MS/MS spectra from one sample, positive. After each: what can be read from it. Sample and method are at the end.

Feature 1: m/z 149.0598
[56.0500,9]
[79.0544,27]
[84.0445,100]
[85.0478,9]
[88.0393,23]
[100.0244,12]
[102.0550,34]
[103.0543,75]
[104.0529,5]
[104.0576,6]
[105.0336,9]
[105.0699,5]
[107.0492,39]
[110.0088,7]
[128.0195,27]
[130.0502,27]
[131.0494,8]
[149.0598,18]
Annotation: Likely formula C9H8O2 ([M+H]+, ion C9H9O2+). Some main peaks are unassigned, so the spectrum may be mixed. Eluted at 32 s.

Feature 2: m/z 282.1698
[55.0547,6] [C4H7+]
[70.0654,1]
[72.0810,3]
[83.0492,2] [C5H7O+ (C10H17NO3 lost)]
[84.0808,1]
[87.0442,1]
[101.0598,11] [C5H9O2+ (C10H15NO2 lost)]
[118.0864,4]
[123.0443,2] [C7H7O2+ (C8H17NO2 lost)]
[165.0546,1] [C9H9O3+ (C6H15NO lost)]
[181.0974,1]
[182.0816,1]
[182.1179,26] [C10H16NO2+ (C5H8O2 lost)]
[183.0769,1]
[183.1212,3]
[264.1230,1]
[265.1177,1]
[282.1698,100] [C15H24NO4+ (precursor)]
Annotation: Ion formula probably C15H24NO4+. This spectrum alone may not be enough to confirm it. Estimated probability 0.68. Eluted at 35 s.

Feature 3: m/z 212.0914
[81.0336,15] [C5H5O+ (C5H9NO3 lost)]
[87.0441,18] [C4H7O2+ (C6H7NO2 lost)]
[89.0597,32] [C4H9O2+ (C6H5NO2 lost)]
[101.0598,12] [C5H9O2+ (C5H5NO2 lost)]
[110.0602,13] [C6H8NO+ (C4H6O3 lost)]
[126.0552,27] [C6H8NO2+ (C4H6O2 lost)]
[133.0862,15]
[140.0709,70] [C7H10NO2+ (C3H4O2 lost)]
[149.0599,19] [C9H9O2+ (CH5NO2 lost)]
[166.0865,20] [C9H12NO2+ (CH2O2 lost)]
[170.0801,20]
[185.1036,67]
[193.0978,14]
[194.0816,39] [C10H12NO3+ (H2O lost)]
[195.1134,22]
[195.1233,28]
[196.0972,12]
[212.0918,100] [C10H14NO4+ (precursor)]
Annotation: Ion formula probably C10H14NO4+. Estimated probability 0.81. Eluted at 36 s.
Possible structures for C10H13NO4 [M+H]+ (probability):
  Farinomalein, CC(C)C1=CC(=O)N(CCC(=O)O)C1=O: 16%
  none of these: 84%

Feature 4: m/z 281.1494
[55.0547,7] [C4H7+]
[70.0654,3]
[72.0810,24] [C4H10N+]
[91.0543,3]
[101.0598,12] [C5H9O2+ (C9H12N2O2 lost)]
[116.0707,6] [C5H10NO2+ (C9H11NO2 lost)]
[118.0863,4]
[119.0493,4] [C8H7O+ (C6H14N2O3 lost)]
[120.0809,7] [C8H10N+ (C6H11NO4 lost)]
[136.0760,100] [C8H10NO+ (C6H11NO3 lost)]
[137.0793,12]
[181.0972,3]
[182.0816,6] [C9H12NO3+ (C5H9NO lost)]
[182.1179,20] [C10H16NO2+ (C4H5NO2 lost)]
[237.0869,5] [C11H13N2O4+ (C3H8 lost)]
[263.1391,3]
[264.1227,5] [C14H18NO4+ (NH3 lost)]
[281.1492,32] [C14H21N2O4+ (precursor)]
Annotation: [M+H]+ of C14H20N2O4; a weak lead is Val-Tyr, CC(C)C(N)C(=O)NC(Cc1ccc(O)cc1)C(=O)O or something close to it. Likely class: Carboxylic acids and derivatives. Estimated probability 0.66. Eluted at 38 s.
Possible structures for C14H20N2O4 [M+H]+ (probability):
  Val-Tyr, CC(C)C(N)C(=O)NC(Cc1ccc(O)cc1)C(=O)O: 21%
  Tyrosyl-Valine, CC(C)C(NC(=O)C(N)Cc1ccc(O)cc1)C(=O)O: 5%
  none of these: 74%

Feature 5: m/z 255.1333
[55.0547,13] [C4H7+]
[70.0654,11] [C4H8N+ (C8H11NO4 lost)]
[81.0336,18] [C5H5O+ (C7H14N2O3 lost)]
[87.0442,12] [C4H7O2+ (C8H12N2O2 lost)]
[101.0598,14] [C5H9O2+ (C7H10N2O2 lost)]
[126.0553,12] [C6H8NO2+ (C6H11NO2 lost)]
[127.0392,43] [C6H7O3+ (C6H12N2O lost)]
[130.0501,16] [C5H8NO3+ (C7H11NO lost)]
[138.0551,13] [C7H8NO2+ (C5H11NO2 lost)]
[140.1073,33] [C8H14NO+ (C4H5NO3 lost)]
[167.0858,12]
[195.1132,13] [C10H15N2O2+ (C2H4O2 lost)]
[219.1128,13] [C12H15N2O2+ (2 H2O lost)]
[220.1077,14]
[237.1234,22] [C12H17N2O3+ (H2O lost)]
[238.1067,17] [C12H16NO4+ (NH3 lost)]
[238.1183,15]
[255.1334,100] [C12H19N2O4+ (precursor)]
Annotation: Ion formula probably C12H19N2O4+. Likely class: Carboxylic acids and derivatives. A better scan would help confirm this. Estimated probability 0.88. Eluted at 38 s.

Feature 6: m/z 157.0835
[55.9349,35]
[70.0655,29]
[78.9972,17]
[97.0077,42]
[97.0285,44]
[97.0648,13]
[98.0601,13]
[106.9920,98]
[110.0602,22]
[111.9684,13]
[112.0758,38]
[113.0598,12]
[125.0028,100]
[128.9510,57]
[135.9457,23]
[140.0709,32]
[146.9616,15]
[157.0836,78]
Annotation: Low-mass fragments fit 113.0598 C6H9O2+, 112.0758 C6H10NO+, 110.0602 C6H8NO+, 98.0601 C5H8NO+, 97.0285 C5H5O2+. Eluted at 39 s.

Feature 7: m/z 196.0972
[55.0548,20] [C4H7+ (C6H7NO3 lost)]
[73.0288,11] [C3H5O2+ (C7H9NO lost)]
[83.0493,11] [C5H7O+ (C5H7NO2 lost)]
[85.0286,14] [C4H5O2+ (C6H9NO lost)]
[89.0598,15] [C4H9O2+ (C6H5NO lost)]
[96.0444,30] [C5H6NO+ (C5H8O2 lost)]
[97.0397,16]
[97.0761,52]
[101.0598,25] [C5H9O2+ (C5H5NO lost)]
[136.0762,21] [C8H10NO+ (C2H4O2 lost)]
[137.0602,11] [C8H9O2+ (C2H5NO lost)]
[137.0712,14]
[150.0916,15] [C9H12NO+ (CH2O2 lost)]
[151.0867,13]
[178.0865,35] [C10H12NO2+ (H2O lost)]
[179.0706,9] [C10H11O3+ (NH3 lost)]
[179.0819,20]
[196.0975,100] [C10H14NO3+ (precursor)]
Annotation: Ion formula probably C10H14NO3+. Estimated probability 0.59. Eluted at 40 s.

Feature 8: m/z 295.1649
[55.0548,5] [C4H7+]
[70.0654,5] [C4H8N+]
[81.0337,7] [C5H5O+]
[83.0493,4] [C5H7O+]
[84.0809,32] [C5H10N+]
[88.0758,3] [C4H10NO+]
[96.0444,19] [C5H6NO+ (C10H17NO3 lost)]
[101.0599,7] [C5H9O2+ (C10H14N2O2 lost)]
[130.0866,34] [C6H12NO2+ (C9H11NO2 lost)]
[136.0761,4] [C8H10NO+ (C7H13NO3 lost)]
[163.0391,7] [C9H7O3+ (C6H16N2O lost)]
[163.0503,4] [C8H7N2O2+ (C7H16O2 lost)]
[179.0822,6] [C9H11N2O2+ (C6H12O2 lost)]
[197.0383,6]
[200.1286,4] [C10H18NO3+ (C5H5NO lost)]
[225.1231,4] [C11H17N2O3+ (C4H6O lost)]
[279.1340,7] [C14H19N2O4+ (CH4 lost)]
[295.1652,100] [C15H23N2O4+ (precursor)]
Annotation: Composition C15H23N2O4+; not identified further. A better scan would help confirm this. Estimated probability 0.91. Eluted at 41 s.
Possible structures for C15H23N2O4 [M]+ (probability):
  CC(C)C(NC(=O)CCCC[n+]1cccc(O)c1)C(=O)O (in silico): 11%
  none of these: 89%

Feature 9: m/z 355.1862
[55.0547,4] [C4H7+]
[70.0654,6] [C4H8N+]
[83.0494,3] [C5H7O+]
[84.0809,4] [C5H10N+]
[101.0598,7] [C5H9O2+]
[116.0707,4] [C5H10NO2+]
[129.1025,3] [C6H13N2O+]
[137.0713,3] [C7H9N2O+]
[150.0552,3] [C8H8NO2+]
[155.0817,7] [C7H11N2O2+]
[164.0707,3] [C9H10NO2+ (C8H17NO4 lost)]
[170.0815,5] [C8H12NO3+ (C9H15NO3 lost)]
[181.0972,4] [C9H13N2O2+ (C8H14O4 lost)]
[209.0925,2] [C10H13N2O3+ (C7H14O3 lost)]
[237.1232,2] [C12H17N2O3+ (C5H10O3 lost)]
[255.1339,12] [C12H19N2O4+ (C5H8O2 lost)]
[256.1377,2]
[355.1863,100] [C17H27N2O6+ (precursor)]
Annotation: Ion formula probably C17H27N2O6+. A better scan would help confirm this. Estimated probability 0.78. Eluted at 41 s.

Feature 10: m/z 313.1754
[55.0548,6] [C4H7+]
[70.0654,7] [C4H8N+]
[81.0336,3] [C5H5O+]
[83.0492,3] [C5H7O+]
[84.0810,6] [C5H10N+]
[95.0604,9] [C5H7N2+]
[97.0284,3] [C5H5O2+]
[101.0598,11] [C5H9O2+]
[111.0442,4] [C6H7O2+]
[114.0663,3]
[116.0707,4] [C5H10NO2+ (C10H15NO3 lost)]
[140.0346,6] [C6H6NO3+ (C9H19NO2 lost)]
[149.0597,7] [C9H9O2+ (C6H16N2O3 lost)]
[195.1133,20] [C10H15N2O2+ (C5H10O3 lost)]
[213.1237,7] [C10H17N2O3+ (C5H8O2 lost)]
[236.0918,6] [C12H14NO4+ (C3H11NO lost)]
[278.1024,4]
[313.1756,100] [C15H25N2O5+ (precursor)]
Annotation: Ion formula probably C15H25N2O5+. A better scan would help confirm this. Estimated probability 0.75. Eluted at 41 s.

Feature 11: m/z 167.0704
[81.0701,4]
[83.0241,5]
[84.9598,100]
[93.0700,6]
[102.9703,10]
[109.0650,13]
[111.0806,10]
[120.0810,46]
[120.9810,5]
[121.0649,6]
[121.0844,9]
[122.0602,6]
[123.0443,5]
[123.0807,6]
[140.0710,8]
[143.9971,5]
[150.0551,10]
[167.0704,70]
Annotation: Low-mass fragments fit 123.0807 C8H11O+, 123.0443 C7H7O2+, 122.0602 C7H8NO+, 121.0649 C8H9O+, 111.0806 C7H11O+, 109.0650 C7H9O+, 93.0700 C7H9+. Eluted at 41 s.

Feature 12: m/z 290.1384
[70.0655,53] [C4H8N+]
[81.0337,48] [C5H5O+]
[83.0493,6] [C5H7O+]
[84.0808,10] [C5H10N+]
[86.0600,10] [C4H8NO+]
[86.0966,17] [C5H12N+]
[101.0597,6] [C5H9O2+ (C11H11NO2 lost)]
[111.0442,5] [C6H7O2+ (C10H13NO2 lost)]
[113.0709,6]
[131.0819,28]
[132.1021,13] [C6H14NO2+ (C10H6O2 lost)]
[137.0598,14] [C8H9O2+ (C8H11NO2 lost)]
[159.0763,12]
[166.0864,5] [C9H12NO2+ (C7H8O2 lost)]
[272.0910,10]
[272.1132,5]
[272.1281,12] [C16H18NO3+ (H2O lost)]
[290.1381,100] [C16H20NO4+ (precursor)]
Annotation: Ion formula probably C16H20NO4+. This spectrum alone may not be enough to confirm it. Estimated probability 0.66. Eluted at 42 s.
Possible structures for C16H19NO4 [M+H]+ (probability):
  3'-Demethoxypiplartine, COc1ccc(C=CC(=O)N2CCCCC2=O)cc1OC: 44%
  none of these: 56%

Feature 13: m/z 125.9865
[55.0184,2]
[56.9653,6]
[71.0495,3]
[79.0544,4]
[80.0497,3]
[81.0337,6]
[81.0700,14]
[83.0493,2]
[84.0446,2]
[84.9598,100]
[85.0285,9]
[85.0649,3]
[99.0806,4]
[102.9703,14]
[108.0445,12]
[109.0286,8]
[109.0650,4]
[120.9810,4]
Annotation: Reads as calcium adduct ion (CaC3H4NO2+). Estimated probability 0.65. Eluted at 42 s.

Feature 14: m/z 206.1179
[71.0495,2] [C4H7O+ (C8H9NO lost)]
[80.0496,3] [C5H6N+ (C7H10O2 lost)]
[84.0809,2] [C5H10N+ (C7H6O2 lost)]
[108.0445,23] [C6H6NO+ (C6H10O lost)]
[120.0810,2] [C8H10N+ (C4H6O2 lost)]
[134.0604,3] [C8H8NO+ (C4H8O lost)]
[146.0605,2] [C9H8NO+ (C3H8O lost)]
[146.0967,2] [C10H12N+ (C2H4O2 lost)]
[148.0759,2] [C9H10NO+ (C3H6O lost)]
[153.0548,3]
[160.0394,2]
[161.1073,2]
[162.0552,2] [C9H8NO2+ (C3H8 lost)]
[162.0916,3] [C10H12NO+ (C2H4O lost)]
[178.0501,5]
[179.1182,2]
[188.0711,3]
[206.1179,100] [C12H16NO2+ (precursor)]
Annotation: Ion formula probably C12H16NO2+. Estimated probability 0.56. Eluted at 42 s.

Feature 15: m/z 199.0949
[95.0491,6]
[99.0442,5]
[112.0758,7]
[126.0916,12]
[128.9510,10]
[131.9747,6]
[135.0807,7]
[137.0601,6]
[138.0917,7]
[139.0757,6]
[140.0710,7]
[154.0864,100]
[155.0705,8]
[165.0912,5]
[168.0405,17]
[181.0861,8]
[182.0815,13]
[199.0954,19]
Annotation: Low-mass fragments fit 165.0912 C10H13O2+, 155.0705 C8H11O3+, 154.0864 C8H12NO2+, 140.0710 C7H10NO2+, 139.0757 C8H11O2+, 137.0601 C8H9O2+, 135.0807 C9H11O+, 126.0916 C7H12NO+, 99.0442 C5H7O2+, 95.0491 C6H7O+. Eluted at 42 s.

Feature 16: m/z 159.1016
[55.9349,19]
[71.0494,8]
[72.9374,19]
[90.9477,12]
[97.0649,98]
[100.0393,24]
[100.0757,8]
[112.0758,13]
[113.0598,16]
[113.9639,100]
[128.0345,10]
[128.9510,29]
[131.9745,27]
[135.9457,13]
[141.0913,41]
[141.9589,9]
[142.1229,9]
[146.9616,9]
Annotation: Likely formula C8H14O3 ([M+H]+, ion C8H15O3+). Some main peaks are unassigned, so the spectrum may be mixed. Eluted at 42 s.

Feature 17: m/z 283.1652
[55.0547,4] [C4H7+]
[83.0606,8] [C4H7N2+]
[84.0810,5] [C5H10N+ (C9H13NO4 lost)]
[101.0597,6] [C5H9O2+ (C9H14N2O2 lost)]
[183.1129,10] [C9H15N2O2+ (C5H8O2 lost)]
[188.0708,12] [C11H10NO2+ (C3H13NO2 lost)]
[192.0658,7]
[208.0606,6]
[225.0865,5] [C10H13N2O4+ (C4H10 lost)]
[232.0604,4]
[237.0868,5]
[238.0709,13]
[249.0870,4]
[250.0715,8]
[266.1018,4]
[266.1864,11]
[267.0976,4]
[283.1652,100] [C14H23N2O4+ (precursor)]
Annotation: Ion formula probably C14H23N2O4+. A better scan would help confirm this. Estimated probability 0.84. Eluted at 43 s.

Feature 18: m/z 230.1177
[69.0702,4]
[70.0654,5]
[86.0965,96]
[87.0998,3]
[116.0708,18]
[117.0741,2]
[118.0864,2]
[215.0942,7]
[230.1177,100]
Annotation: Composition C14H16NO2+; not identified further. Eluted at 43 s.

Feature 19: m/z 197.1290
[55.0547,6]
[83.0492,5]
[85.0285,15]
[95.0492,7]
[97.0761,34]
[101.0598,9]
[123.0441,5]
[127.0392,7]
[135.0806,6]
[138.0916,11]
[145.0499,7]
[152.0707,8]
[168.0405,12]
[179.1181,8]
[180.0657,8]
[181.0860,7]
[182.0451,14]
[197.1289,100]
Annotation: Losses from the precursor: H2O to 179.1181, C2H7N to 152.0707. Low-mass fragments fit 152.0707 C8H10NO2+, 138.0916 C8H12NO+, 135.0806 C9H11O+, 123.0441 C7H7O2+, 101.0598 C5H9O2+, 97.0761 C5H9N2+, 95.0492 C6H7O+, 85.0285 C4H5O2+, 83.0492 C5H7O+, 55.0547 C4H7+. Eluted at 44 s.

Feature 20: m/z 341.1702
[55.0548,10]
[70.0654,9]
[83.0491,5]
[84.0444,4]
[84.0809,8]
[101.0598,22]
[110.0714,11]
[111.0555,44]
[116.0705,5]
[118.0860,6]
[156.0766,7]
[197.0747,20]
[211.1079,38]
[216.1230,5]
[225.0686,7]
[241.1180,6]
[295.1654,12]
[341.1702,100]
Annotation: Losses from the precursor: CH2O2 to 295.1654. Formula candidates: C16H25N2O6+ (79% of fragment height). Top candidate: [M+H]+ of C16H24N2O6. If C16H25N2O6+: peaks explained: 295.1654 C15H23N2O4+, 241.1180 C11H17N2O4+, 216.1230 C10H18NO4+, 211.1079 C10H15N2O3+, 118.0860 C5H12NO2+, 116.0705 C5H10NO2+, 111.0555 C5H7N2O+, 101.0598 C5H9O2+, 84.0809 C5H10N+, 84.0444 C4H6NO+, 83.0491 C5H7O+, 70.0654 C4H8N+, 55.0548 C4H7+. Eluted at 44 s.

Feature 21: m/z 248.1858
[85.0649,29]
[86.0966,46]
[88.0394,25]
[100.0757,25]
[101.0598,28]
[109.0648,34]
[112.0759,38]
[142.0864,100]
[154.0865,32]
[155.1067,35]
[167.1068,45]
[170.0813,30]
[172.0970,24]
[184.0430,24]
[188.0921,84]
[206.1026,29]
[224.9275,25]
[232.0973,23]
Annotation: Composition C12H26NO4+; not identified further. A better scan would help confirm this. Eluted at 44 s.

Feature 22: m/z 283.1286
[81.0336,19] [C5H5O+]
[101.0598,24] [C5H9O2+ (C8H10N2O3 lost)]
[107.0606,27] [C6H7N2+ (C7H12O5 lost)]
[124.0871,50]
[125.0712,32] [C6H9N2O+ (C7H10O4 lost)]
[136.0622,59]
[142.0977,50]
[183.1133,29] [C9H15N2O2+ (C4H4O3 lost)]
[188.0709,51] [C11H10NO2+ (C2H9NO3 lost)]
[192.0663,32] [C10H10NO3+ (C3H9NO2 lost)]
[238.0712,59] [C11H12NO5+ (C2H7N lost)]
[248.1755,41]
[249.0867,30] [C12H13N2O4+ (CH6O lost)]
[250.0709,23]
[266.1024,21] [C13H16NO5+ (NH3 lost)]
[266.1386,19]
[266.1863,100]
[283.1277,44] [C13H19N2O5+ (precursor)]
Annotation: Composition C13H19N2O5+; not identified further. A better scan would help confirm this. Estimated probability 0.92. Eluted at 45 s.

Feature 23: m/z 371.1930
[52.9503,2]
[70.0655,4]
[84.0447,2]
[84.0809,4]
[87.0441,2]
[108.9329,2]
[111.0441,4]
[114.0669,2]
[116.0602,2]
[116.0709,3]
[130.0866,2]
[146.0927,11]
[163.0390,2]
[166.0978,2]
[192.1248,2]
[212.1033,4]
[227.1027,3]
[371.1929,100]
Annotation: Low-mass fragments fit 166.0978 C8H12N3O+, 146.0927 C5H12N3O2+, 130.0866 C6H12NO2+, 116.0709 C5H10NO2+, 111.0441 C6H7O2+, 87.0441 C4H7O2+, 84.0809 C5H10N+, 84.0447 C4H6NO+, 70.0655 C4H8N+. Possible markers: 84.0809 (lysine or pipecolate immonium), 84.0447 (glutamate or glutamine fragment), 70.0655 (proline immonium). Formula candidates: C16H27N4O6+ (73% of fragment height). Eluted at 46 s.

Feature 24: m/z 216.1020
[70.0654,2]
[93.0699,3]
[96.0444,27] [C5H6NO+ (C8H8O lost)]
[121.0650,100] [C8H9O+ (C5H5NO lost)]
[122.0683,10]
[125.0235,9]
[130.0502,4]
[136.0761,2]
[138.0916,10]
[148.0607,2]
[151.0993,6]
[152.1072,5]
[180.1021,4]
[198.0764,4]
[198.1129,25]
[199.1164,2]
[216.1020,22] [C13H14NO2+ (precursor)]
Annotation: Ion formula probably C13H14NO2+. Estimated probability 0.88. Eluted at 46 s.

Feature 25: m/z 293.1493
[55.0547,10] [C4H7+]
[70.0654,30] [C4H8N+]
[81.0336,17] [C5H5O+]
[83.0493,10] [C5H7O+]
[84.0808,3] [C5H10N+]
[96.0444,28] [C5H6NO+ (C10H15NO3 lost)]
[101.0598,13] [C5H9O2+ (C10H12N2O2 lost)]
[114.0551,46] [C5H8NO2+ (C10H13NO2 lost)]
[115.0585,3]
[116.0708,24] [C5H10NO2+ (C10H11NO2 lost)]
[149.1073,4] [C9H13N2+ (C6H8O4 lost)]
[152.1070,5] [C9H14NO+ (C6H7NO3 lost)]
[177.1024,6] [C10H13N2O+ (C5H8O3 lost)]
[195.1131,7] [C10H15N2O2+ (C5H6O2 lost)]
[198.1131,2] [C10H16NO3+ (C5H5NO lost)]
[275.1022,5]
[276.1227,2] [C15H18NO4+ (NH3 lost)]
[293.1493,100] [C15H21N2O4+ (precursor)]
Annotation: Likely formula C15H20N2O4 ([M+H]+, ion C15H21N2O4+). A better scan would help confirm this. Estimated probability 0.76. Eluted at 47 s.
